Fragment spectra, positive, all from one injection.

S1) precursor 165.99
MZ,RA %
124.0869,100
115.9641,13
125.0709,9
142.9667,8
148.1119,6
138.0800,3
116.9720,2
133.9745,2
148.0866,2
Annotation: Unknown. Retention 8.0 min.

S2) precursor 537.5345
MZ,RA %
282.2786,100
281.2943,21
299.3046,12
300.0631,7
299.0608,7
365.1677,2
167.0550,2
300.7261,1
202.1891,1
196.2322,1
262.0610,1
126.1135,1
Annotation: No annotation. Retention 8.1 min.

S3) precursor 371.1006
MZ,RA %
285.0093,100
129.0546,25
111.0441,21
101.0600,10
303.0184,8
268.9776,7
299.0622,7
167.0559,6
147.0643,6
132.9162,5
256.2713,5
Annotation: Reads as siloxane background ion. Retention 8.5 min.

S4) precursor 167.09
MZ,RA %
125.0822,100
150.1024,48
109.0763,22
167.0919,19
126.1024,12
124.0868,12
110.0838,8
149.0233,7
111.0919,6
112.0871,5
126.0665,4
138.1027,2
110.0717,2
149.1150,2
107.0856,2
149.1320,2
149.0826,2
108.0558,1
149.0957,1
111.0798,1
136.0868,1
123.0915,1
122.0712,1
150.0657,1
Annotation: Fragments with one fitting formula: 125.0822 C5H9N4+. Retention 8.9 min.

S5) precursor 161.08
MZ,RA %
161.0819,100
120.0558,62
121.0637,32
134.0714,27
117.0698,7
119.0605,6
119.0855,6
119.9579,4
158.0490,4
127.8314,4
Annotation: Not annotated. Retention 9.4 min.

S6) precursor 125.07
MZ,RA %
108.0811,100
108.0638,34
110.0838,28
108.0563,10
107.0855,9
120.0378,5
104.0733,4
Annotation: Unassigned. Retention 9.6 min.

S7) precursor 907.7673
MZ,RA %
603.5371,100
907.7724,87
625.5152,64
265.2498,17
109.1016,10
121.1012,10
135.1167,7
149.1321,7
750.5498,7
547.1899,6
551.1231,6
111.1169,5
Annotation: Fragments with one fitting formula: 149.1321 C11H17+, 135.1167 C10H15+, 121.1012 C9H13+, 111.1169 C8H15+, 109.1016 C8H13+. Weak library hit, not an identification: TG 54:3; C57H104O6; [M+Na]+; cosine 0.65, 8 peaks. Retention 10.0 min.

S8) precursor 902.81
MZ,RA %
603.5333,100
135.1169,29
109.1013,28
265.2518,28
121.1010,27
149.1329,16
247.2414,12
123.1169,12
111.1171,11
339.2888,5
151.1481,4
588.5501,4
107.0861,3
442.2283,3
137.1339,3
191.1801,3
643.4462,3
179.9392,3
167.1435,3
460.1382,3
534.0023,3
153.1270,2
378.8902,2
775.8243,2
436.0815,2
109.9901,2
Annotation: Fragments with one fitting formula: 149.1329 C11H17+, 135.1169 C10H15+, 123.1169 C9H15+, 121.1010 C9H13+, 111.1171 C8H15+, 109.1013 C8H13+. Retention 10.0 min.

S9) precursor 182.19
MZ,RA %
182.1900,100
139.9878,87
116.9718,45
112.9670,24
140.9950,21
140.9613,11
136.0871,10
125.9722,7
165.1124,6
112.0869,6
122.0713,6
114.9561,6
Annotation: Unknown. Retention 10.8 min.

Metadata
Acquired on: qExactive
Study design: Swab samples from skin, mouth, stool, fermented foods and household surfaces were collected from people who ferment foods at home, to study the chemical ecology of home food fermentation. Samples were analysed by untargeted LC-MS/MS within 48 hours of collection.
Sample: method: C18 reversed phase, positive mode, QExactive, data-dependent MS/MS; run type: blank
Title: Fermentation Festival Samples GNPS
